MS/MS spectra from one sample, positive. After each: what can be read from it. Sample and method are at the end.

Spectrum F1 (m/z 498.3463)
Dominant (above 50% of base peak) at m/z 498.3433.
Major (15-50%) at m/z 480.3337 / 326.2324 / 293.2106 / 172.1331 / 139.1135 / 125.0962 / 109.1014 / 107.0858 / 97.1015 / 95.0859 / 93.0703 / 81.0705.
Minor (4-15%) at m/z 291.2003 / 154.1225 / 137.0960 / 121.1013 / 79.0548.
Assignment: Small ions: 109.1014 C8H13+, 107.0858 C8H11+, 97.1015 C7H13+, 95.0859 C7H11+, 93.0703 C7H9+, 81.0705 C6H9+, 79.0548 C6H7+. Eluted at 4.8 min.

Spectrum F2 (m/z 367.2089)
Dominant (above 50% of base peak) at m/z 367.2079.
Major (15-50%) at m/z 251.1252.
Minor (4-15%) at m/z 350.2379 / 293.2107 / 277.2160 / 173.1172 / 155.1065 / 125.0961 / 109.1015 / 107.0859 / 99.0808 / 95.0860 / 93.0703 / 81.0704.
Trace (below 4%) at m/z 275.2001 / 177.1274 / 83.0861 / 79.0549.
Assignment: Small ions: 109.1015 C8H13+, 107.0859 C8H11+, 99.0808 C6H11O+, 95.0860 C7H11+, 93.0703 C7H9+, 83.0861 C6H11+, 81.0704 C6H9+, 79.0549 C6H7+. Eluted at 4.8 min.

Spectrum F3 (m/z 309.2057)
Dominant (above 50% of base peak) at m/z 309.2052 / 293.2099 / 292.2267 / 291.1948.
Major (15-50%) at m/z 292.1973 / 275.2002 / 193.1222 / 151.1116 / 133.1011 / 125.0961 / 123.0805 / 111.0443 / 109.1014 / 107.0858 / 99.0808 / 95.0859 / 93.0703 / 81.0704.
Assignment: Composition C18H29O4+; not identified further. Eluted at 4.8 min.

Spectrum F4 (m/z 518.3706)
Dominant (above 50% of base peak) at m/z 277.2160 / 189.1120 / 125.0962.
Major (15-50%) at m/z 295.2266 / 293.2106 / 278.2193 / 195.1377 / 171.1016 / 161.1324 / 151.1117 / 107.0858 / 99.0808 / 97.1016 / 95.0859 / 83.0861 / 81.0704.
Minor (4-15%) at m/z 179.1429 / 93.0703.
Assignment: Ion formula probably C27H52NO8+. This ion alone may not settle the call. Eluted at 4.8 min.

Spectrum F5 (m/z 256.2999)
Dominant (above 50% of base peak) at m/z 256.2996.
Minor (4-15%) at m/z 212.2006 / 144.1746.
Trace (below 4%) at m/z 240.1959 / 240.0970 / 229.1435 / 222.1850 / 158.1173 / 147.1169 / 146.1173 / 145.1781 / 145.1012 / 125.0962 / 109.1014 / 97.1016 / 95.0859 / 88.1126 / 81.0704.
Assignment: Fragment formulas: 144.1746 C9H22N+, 88.1126 C5H14N+. Composition C17H38N+; not identified further. Eluted at 4.8 min.

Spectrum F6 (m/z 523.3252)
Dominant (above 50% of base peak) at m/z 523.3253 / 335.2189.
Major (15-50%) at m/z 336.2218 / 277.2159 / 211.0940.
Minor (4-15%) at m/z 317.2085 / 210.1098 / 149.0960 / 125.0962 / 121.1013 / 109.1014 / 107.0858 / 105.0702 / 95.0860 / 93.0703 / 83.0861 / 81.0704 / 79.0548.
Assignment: Peaks explained: 335.2189 C18H32NaO4+, 317.2085 C18H30NaO3+, 277.2159 C18H29O2+, 211.0940 C9H16NaO4+, 93.0703 C7H9+, 81.0704 C6H9+. Ion C27H48NaO8+, likely [M+Na]+ of C27H48O8; structure open. Eluted at 4.8 min.

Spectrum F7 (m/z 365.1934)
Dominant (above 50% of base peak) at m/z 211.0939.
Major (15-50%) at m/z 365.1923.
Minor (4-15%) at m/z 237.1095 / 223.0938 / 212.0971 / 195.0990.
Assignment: Fragment formulas: 237.1095 C11H18NaO4+, 223.0938 C10H16NaO4+, 211.0939 C9H16NaO4+, 195.0990 C9H16NaO3+. Ion C18H30NaO6+, likely [M+Na]+ of C18H30O6; structure open. Eluted at 4.8 min.

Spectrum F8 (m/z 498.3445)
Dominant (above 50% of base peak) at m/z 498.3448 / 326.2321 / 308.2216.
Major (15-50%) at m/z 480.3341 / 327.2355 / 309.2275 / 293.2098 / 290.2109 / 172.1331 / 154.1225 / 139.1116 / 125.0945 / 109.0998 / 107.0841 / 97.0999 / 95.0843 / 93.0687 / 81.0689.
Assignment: Ion formula probably C27H48NO7+. A better scan would help confirm this. Eluted at 4.9 min.

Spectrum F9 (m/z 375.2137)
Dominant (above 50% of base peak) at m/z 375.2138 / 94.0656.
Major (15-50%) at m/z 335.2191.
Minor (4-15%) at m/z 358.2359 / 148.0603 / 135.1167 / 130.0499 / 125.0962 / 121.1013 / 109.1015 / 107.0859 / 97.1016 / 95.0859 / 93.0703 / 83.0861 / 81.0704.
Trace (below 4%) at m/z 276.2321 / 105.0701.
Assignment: Ion formula probably C20H32NaO5+. This ion alone may not settle the call. Eluted at 4.9 min.

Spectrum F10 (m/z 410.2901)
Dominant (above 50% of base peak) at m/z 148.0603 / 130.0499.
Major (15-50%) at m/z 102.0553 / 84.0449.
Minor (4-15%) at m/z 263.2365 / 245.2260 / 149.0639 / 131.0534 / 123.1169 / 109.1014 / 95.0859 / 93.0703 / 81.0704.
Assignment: Ion C23H40NO5+, likely [M+H]+ of C23H39NO5; structure open. Class: Carboxylic acids and derivatives. Eluted at 4.9 min.

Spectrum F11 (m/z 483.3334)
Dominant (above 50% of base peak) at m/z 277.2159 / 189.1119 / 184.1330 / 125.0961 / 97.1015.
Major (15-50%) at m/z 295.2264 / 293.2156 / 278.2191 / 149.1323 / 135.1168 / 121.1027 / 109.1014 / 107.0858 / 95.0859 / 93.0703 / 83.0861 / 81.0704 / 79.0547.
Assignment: Ion formula probably C27H47O7+. A better scan would help confirm this. Eluted at 4.9 min.

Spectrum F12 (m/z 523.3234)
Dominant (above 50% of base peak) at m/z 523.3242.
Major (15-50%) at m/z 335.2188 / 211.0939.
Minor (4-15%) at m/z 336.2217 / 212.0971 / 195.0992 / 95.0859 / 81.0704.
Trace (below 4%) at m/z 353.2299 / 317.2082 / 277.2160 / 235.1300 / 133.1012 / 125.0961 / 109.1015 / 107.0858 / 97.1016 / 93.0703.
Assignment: Ion C27H48NaO8+, likely [M+Na]+ of C27H48O8; structure open. Eluted at 4.9 min.

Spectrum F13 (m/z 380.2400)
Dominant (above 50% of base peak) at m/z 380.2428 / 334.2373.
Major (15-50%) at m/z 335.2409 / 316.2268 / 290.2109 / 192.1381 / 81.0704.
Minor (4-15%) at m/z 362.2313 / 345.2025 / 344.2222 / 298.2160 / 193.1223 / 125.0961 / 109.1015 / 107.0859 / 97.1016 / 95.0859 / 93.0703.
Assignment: Losses from the precursor: H2O to 362.2313, H2O + NH3 to 345.2025. Small ions: 109.1015 C8H13+, 107.0859 C8H11+, 97.1016 C7H13+, 95.0859 C7H11+, 93.0703 C7H9+, 81.0704 C6H9+. Eluted at 4.9 min.

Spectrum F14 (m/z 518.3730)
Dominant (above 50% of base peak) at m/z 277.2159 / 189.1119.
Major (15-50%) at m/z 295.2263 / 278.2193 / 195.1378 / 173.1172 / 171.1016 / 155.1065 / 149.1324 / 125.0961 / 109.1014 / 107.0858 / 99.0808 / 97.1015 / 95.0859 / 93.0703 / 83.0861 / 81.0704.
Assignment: Small ions: 149.1324 C11H17+, 109.1014 C8H13+, 107.0858 C8H11+, 99.0808 C6H11O+, 97.1015 C7H13+, 95.0859 C7H11+, 93.0703 C7H9+, 81.0704 C6H9+. Eluted at 4.9 min.

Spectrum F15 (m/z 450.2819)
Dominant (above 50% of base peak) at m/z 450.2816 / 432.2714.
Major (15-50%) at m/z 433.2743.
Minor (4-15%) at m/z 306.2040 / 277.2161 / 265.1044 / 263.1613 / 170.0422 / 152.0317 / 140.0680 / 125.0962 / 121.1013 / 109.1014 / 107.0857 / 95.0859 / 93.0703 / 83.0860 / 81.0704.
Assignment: Losses from the precursor: H2O to 432.2714. Small ions: 109.1014 C8H13+, 107.0857 C8H11+, 95.0859 C7H11+, 93.0703 C7H9+, 83.0860 C6H11+, 81.0704 C6H9+. Eluted at 5.0 min.

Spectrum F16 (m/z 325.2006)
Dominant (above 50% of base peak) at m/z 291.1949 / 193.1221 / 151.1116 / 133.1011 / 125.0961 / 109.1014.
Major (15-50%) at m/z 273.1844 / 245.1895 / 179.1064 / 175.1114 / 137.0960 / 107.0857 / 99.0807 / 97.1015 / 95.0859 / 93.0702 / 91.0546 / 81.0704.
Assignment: Main product ions: 151.1116 C10H15O+, 109.1014 C8H13+. Ion C18H29O5+, likely [M+H]+ of C18H28O5; structure open. Eluted at 5.0 min.

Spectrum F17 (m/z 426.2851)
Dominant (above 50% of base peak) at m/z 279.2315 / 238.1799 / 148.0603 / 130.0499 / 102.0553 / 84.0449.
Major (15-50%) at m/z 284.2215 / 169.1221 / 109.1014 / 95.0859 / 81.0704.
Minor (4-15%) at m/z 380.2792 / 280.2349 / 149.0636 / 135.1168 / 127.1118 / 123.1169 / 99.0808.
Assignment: Ion C23H40NO6+, likely [M+H]+ of C23H39NO6; structure open. Class: Carboxylic acids and derivatives. Eluted at 5.0 min.

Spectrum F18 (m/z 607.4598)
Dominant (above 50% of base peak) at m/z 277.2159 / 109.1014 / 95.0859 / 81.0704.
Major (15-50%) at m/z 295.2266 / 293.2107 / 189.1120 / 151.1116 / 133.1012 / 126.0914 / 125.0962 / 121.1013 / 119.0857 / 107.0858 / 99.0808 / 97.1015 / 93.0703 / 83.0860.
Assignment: Candidate ion formulas, none certain: C35H64N2O4P+ 0.13. Small ions: 126.0914 C7H12NO+, 109.1014 C8H13+, 107.0858 C8H11+, 99.0808 C6H11O+, 97.1015 C7H13+, 95.0859 C7H11+, 93.0703 C7H9+, 81.0704 C6H9+. Eluted at 5.0 min.

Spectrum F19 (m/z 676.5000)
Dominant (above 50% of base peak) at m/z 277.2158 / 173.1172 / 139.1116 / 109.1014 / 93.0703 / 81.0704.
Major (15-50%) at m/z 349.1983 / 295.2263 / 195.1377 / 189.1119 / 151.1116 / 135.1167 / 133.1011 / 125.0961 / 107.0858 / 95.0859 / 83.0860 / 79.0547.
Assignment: Candidate ion formulas, none certain: C36H70NO10+ 0.51. The first would be C36H66O10 as [M+NH4]+. Under C36H70NO10+: main product ions: 277.2158 C18H29O2+, 139.1116 C9H15O+. Eluted at 5.0 min.

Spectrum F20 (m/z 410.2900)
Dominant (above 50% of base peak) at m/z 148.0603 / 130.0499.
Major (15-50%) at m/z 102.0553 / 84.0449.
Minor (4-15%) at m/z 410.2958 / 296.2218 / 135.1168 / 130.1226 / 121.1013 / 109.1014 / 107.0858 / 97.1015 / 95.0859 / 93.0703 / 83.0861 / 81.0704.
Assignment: Ion C23H40NO5+, likely [M+H]+ of C23H39NO5; structure open. Class: Carboxylic acids and derivatives. Eluted at 5.0 min.

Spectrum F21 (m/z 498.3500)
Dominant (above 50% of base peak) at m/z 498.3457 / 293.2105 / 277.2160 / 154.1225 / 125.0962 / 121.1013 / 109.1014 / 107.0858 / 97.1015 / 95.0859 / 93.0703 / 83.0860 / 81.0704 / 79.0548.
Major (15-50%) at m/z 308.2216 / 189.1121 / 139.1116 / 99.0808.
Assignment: Small ions: 109.1014 C8H13+, 107.0858 C8H11+, 97.1015 C7H13+, 95.0859 C7H11+, 93.0703 C7H9+, 83.0860 C6H11+, 81.0704 C6H9+, 79.0548 C6H7+. Eluted at 5.0 min.

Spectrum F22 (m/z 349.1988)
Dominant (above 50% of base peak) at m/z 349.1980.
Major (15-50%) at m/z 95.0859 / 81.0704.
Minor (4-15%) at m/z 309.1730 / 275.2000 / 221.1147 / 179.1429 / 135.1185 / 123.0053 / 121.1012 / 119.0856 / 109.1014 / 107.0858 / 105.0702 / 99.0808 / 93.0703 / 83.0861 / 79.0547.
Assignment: Ion C18H30NaO5+, likely [M+Na]+ of C18H30O5; structure open. A better scan would help confirm this. Eluted at 5.1 min.

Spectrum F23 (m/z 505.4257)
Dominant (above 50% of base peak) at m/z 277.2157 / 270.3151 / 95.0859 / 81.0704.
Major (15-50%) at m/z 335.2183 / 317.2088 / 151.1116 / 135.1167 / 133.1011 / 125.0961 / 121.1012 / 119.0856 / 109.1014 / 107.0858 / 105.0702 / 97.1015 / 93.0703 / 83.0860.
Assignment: Small ions: 135.1167 C10H15+, 109.1014 C8H13+, 107.0858 C8H11+, 105.0702 C8H9+, 95.0859 C7H11+, 93.0703 C7H9+, 83.0860 C6H11+, 81.0704 C6H9+. Eluted at 5.1 min.

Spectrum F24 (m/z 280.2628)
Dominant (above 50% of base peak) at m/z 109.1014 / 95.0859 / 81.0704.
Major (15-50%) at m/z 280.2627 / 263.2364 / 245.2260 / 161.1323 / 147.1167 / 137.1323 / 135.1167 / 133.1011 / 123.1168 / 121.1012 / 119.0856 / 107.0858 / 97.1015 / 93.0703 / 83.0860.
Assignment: Probably FA 18:2 amide, C18H33NO, as [M+H]+. Eluted at 5.1 min.

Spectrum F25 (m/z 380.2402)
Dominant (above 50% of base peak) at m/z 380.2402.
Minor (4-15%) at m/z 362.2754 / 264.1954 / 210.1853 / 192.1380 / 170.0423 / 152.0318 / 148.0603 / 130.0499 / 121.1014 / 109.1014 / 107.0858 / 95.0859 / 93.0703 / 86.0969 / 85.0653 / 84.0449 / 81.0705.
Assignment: Likely 2-(tetradecanoylamino)pentanedioic acid, CCCCCCCCCCCCCC(=O)NC(CCC(=O)O)C(=O)O or a close isomer (C19H35NO5, [M+Na]+). Class: Carboxylic acids and derivatives. This ion alone may not settle the call. Eluted at 5.2 min.

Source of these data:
Source given for the study: Homo sapiens
Acquired on: Q Exactive
Preparation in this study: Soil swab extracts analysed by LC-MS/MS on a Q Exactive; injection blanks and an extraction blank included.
Time: 14 days since placement
Treatment: corpse decomposition
Health: post rupture
Material: soil beneath corpse left hip
Setting: pine forest
Data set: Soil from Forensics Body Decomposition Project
